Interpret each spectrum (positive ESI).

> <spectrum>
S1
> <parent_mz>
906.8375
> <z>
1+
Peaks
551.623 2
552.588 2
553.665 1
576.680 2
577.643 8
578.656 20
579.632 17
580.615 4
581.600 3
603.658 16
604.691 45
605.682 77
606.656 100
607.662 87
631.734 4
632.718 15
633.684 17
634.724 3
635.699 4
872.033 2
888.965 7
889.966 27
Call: Tentative composition C57H110NO6+. What was isolated is the M+2 isotope of that ion. RT = 28.9 min

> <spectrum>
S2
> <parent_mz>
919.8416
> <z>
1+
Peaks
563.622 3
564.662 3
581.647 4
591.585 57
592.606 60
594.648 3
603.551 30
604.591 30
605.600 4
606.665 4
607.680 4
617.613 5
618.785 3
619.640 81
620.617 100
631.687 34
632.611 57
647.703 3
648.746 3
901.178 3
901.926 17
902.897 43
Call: Tentative composition C57H111N2O6+. This ion alone may not settle the call. RT = 28.9 min.
Annotated peaks: 631.687: C43H87N2+; 619.640: C42H83O2+; 592.606: C39H78NO2+; 591.585: C38H75N2O2+

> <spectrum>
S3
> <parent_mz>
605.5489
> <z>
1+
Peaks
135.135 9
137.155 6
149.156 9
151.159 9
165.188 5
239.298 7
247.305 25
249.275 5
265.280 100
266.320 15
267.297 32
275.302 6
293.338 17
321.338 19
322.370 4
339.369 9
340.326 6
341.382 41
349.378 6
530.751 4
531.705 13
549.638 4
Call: Tentative composition C39H73O4+. A better scan would help confirm this. RT = 28.9 min

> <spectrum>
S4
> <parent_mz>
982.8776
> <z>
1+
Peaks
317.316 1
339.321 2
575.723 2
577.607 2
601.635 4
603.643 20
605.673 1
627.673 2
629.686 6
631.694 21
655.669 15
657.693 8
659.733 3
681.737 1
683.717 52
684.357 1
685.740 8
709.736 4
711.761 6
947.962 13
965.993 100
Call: Tentative composition C63H116NO6+. Some main peaks are unassigned, so the spectrum may be mixed. RT = 29.0 min

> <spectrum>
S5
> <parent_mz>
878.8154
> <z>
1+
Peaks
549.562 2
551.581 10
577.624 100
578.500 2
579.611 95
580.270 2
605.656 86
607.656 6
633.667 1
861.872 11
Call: Ion formula C55H108NO6+; adduct and structure open. A better scan would help confirm this. RT = 28.9 min

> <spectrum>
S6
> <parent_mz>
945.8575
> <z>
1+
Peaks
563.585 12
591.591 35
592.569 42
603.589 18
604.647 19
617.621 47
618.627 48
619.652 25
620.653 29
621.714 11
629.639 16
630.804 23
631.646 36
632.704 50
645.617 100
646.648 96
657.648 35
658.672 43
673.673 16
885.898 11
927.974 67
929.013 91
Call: Tentative composition C59H113N2O6+. This ion alone may not settle the call. RT = 28.9 min

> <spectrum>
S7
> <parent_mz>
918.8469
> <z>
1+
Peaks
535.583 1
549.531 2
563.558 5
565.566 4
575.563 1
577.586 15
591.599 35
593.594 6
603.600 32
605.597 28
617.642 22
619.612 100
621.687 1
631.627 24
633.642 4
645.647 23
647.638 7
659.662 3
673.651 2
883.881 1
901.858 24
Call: Tentative composition C58H112NO6+. RT = 29.1 min

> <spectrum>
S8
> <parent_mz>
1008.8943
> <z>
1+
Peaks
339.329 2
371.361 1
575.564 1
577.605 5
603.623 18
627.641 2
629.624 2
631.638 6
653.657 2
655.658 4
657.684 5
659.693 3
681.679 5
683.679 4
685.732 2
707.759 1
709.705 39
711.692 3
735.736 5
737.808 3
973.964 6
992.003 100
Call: Tentative composition C65H118NO6+. Some main peaks are unassigned, so the spectrum may be mixed. RT = 29.1 min

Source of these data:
Species: Homo sapiens
MS platform: LTQ Orbitrap Velos
Run details: time: 48 h; treatment: Ebola virus infection; method: lipidomics LC-MS/MS positive mode, LTQ Orbitrap Velos; material: hepatocarcinoma cell line cells; extract: chloroform/methanol lipid phase (MPLEx)
Dataset: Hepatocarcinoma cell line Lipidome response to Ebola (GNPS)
Tags: omics, lipidomics, Ebola
